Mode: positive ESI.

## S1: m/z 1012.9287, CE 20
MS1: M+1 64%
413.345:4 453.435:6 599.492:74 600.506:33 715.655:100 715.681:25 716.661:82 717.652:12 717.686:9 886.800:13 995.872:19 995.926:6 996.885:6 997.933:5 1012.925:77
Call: Best ion formula, uncertain: C65H122NO6+. Class: Glycerolipids. Retention 636 s.
Peaks:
  1012.925 = C65H122NO6+ (precursor)
  717.686 = C47H89O4+
  716.661 = C46H86NO4+
  715.681 = C44H91O6+
  600.506 = C38H66NO4+
  413.345 = C28H45O2+

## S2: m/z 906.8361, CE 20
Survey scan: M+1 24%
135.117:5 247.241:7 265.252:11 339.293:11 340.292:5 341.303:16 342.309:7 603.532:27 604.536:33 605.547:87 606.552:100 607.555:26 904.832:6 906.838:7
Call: The ion is C57H110NO6+. Class: Glycerolipids. The selected precursor is its M+2 isotope peak. Retention 568 s.

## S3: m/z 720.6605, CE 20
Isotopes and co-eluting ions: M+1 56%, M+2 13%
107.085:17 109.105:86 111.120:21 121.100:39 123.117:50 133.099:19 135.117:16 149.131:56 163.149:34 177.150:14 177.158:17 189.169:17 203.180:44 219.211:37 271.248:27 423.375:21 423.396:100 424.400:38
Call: The ion is C49H86NO2+. This scan alone may not settle the call. Retention 555 s.

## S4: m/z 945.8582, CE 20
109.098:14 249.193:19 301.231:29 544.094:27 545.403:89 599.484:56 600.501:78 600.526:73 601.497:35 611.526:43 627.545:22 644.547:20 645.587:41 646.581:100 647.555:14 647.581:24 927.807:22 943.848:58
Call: The ion is C59H113N2O6+. Another ion of the same compound would help confirm this. Retention 562 s.

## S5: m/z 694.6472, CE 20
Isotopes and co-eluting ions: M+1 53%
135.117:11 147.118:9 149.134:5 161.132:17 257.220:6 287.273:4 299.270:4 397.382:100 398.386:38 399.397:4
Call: Ion C47H84NO2+, likely [M+NH4]+ of C47H80O2; structure open. Class: Steroids and steroid derivatives. Retention 559 s.
Peaks:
  399.397 = C29H51+
  397.382 = C29H49+
  287.273 = C21H35+
  161.132 = C12H17+
  149.134 = C11H17+
  147.118 = C11H15+
  135.117 = C10H15+
Candidates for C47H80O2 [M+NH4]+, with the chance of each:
  CCC=CCC=CCC=CCCCCCCCC(=O)OC1CCC2(C)C(CCC3C2CCC2(C)C(C(C)CCC(CC)C(C)C)CCC32)C1 0.30
  not listed 0.70

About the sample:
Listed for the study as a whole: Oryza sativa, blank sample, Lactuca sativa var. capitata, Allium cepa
MS platform: Waters Xevo G2 Q-Tof
This injection: organism: Glehnia littoralis; tissue: flower bud, flower
Data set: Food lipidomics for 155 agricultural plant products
